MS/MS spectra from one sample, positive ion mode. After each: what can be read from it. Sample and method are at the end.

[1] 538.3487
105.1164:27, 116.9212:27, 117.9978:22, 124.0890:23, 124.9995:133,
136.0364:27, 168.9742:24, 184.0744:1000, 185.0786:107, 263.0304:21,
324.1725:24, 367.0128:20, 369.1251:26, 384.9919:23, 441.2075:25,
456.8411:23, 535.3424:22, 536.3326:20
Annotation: Likely formula C26H52NO8P ([M+H]+, ion C26H53NO8P+). This scan alone may not settle the call. Confidence 0.90. Retention time: 5.1 min.
Fragment ions: 184.0744: C5H15NO4P+; 124.9995: C2H6O4P+

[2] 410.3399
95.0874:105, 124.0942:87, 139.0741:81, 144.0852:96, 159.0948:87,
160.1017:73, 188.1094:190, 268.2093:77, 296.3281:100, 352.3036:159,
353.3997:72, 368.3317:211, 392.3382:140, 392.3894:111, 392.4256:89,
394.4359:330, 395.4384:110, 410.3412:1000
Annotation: Neutral losses: C2H2O to 368.3317. Retention time: 9.1 min.

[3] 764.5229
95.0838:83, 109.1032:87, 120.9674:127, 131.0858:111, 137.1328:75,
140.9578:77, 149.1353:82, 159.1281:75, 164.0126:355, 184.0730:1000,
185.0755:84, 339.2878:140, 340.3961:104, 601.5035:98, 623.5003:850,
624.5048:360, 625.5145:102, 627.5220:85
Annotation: Ion formula probably C43H75NO8P+. Confidence 0.84. Retention time: 9.1 min.
Fragment ions: 340.3961: C23H50N+; 184.0730: C9H12O4+•; 164.0126: C4H7NO4P+; 137.1328: C10H17+; 131.0858: C10H11+

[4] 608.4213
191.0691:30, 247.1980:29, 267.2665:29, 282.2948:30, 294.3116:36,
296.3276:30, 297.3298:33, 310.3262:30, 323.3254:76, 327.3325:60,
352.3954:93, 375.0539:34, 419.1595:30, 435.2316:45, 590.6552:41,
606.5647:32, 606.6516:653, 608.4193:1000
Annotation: Ion formula probably C36H60NNaO3P+. Another ion of the same compound would help confirm this. Retention time: 9.7 min.

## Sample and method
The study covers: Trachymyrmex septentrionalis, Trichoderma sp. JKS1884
Acquired on: maXis
Time: day 2
Extract: dichloromethane:methanol 2:1
Treatment: untreated (dry)
Material: ants
Data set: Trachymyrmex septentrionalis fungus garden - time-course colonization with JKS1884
Keywords: Fungal garden, Ants, Trachymyrmex septentrionalis, Fungus-growing ants, Trichoderma sp.
